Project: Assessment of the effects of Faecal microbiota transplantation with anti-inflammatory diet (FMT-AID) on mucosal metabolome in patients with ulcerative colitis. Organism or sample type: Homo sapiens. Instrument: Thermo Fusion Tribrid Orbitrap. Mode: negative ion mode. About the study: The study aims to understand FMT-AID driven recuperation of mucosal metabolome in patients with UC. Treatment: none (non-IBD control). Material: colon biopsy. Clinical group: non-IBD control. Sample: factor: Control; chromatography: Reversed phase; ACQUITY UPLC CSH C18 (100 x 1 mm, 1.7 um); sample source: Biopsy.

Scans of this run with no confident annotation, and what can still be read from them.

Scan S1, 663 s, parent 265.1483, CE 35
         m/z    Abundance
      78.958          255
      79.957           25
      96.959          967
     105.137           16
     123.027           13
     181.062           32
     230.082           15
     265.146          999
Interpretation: Likely Dodecyl sulfate, CCCCCCCCCCCCOS(=O)(=O)O or a close isomer (C12H26O4S, [M-H]-). Class: Organic sulfuric acids and derivatives. Confidence 0.81.
Candidates for C12H26O4S [M-H]-, with the chance of each: 0.81 Dodecyl sulfate, CCCCCCCCCCCCOS(=O)(=O)O; 0.19 something else
Peaks: 265.146 C12H25O4S- precursor; 96.959 HO4S- (loss of C12H24)

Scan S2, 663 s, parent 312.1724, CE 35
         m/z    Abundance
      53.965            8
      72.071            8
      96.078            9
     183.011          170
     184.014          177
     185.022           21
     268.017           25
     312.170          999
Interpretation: The ion is C17H27O3S-. What was isolated is the M+1 isotope of that ion.

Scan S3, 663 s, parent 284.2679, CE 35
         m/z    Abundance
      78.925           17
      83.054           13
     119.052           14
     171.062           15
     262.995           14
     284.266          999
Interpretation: Best ion formula, uncertain: C18H35O2-. What was isolated is the M+1 isotope of that ion.

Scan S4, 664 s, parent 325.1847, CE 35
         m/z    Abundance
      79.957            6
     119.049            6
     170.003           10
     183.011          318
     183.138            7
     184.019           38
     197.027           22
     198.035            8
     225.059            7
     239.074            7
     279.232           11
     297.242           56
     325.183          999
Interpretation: Tentatively 4-dodecan-6-ylbenzenesulfonic acid, CCCCCCC(CCCCC)c1ccc(S(=O)(=O)O)cc1 or a related isomer (C18H30O3S, [M-H]-). Class: Benzene and substituted derivatives. Confidence 0.52.
Candidates for C18H30O3S [M-H]-, with the chance of each: 0.30 4-dodecan-3-ylbenzenesulfonic acid, CCCCCCCCCC(CC)c1ccc(S(=O)(=O)O)cc1; 0.09 4-dodecan-2-ylbenzenesulfonic acid, CCCCCCCCCCC(C)c1ccc(S(=O)(=O)O)cc1; 0.03 4-dodecan-6-ylbenzenesulfonic acid, CCCCCCC(CCCCC)c1ccc(S(=O)(=O)O)cc1; 0.03 4-(4,6,8-trimethylnonan-3-yl)benzenesulfonic acid, CCC(c1ccc(S(=O)(=O)O)cc1)C(C)CC(C)CC(C)C; 0.55 something else
Peaks: 325.183 C18H29O3S- precursor; 197.027 C9H9O3S- (loss of C9H20); 184.019 C8H8O3S-•; 183.011 C8H7O3S- (loss of C10H22)

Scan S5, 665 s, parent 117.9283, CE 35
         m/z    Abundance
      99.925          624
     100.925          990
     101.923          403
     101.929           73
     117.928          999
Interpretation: Reads as inorganic or metal-containing ion. A better scan would help confirm this. Confidence 0.78.

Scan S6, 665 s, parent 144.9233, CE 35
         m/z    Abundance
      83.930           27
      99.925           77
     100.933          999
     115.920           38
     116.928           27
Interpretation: Reads as inorganic or metal-containing ion. Confidence 0.80.

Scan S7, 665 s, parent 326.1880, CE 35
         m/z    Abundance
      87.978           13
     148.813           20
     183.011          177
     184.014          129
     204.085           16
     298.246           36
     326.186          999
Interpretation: The ion is C18H29O3S-. What was isolated is the M+1 isotope of that ion.

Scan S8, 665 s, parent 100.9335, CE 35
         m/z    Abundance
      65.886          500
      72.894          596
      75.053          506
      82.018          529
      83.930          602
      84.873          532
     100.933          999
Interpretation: Reads as inorganic or metal-containing ion. Confidence 0.65.
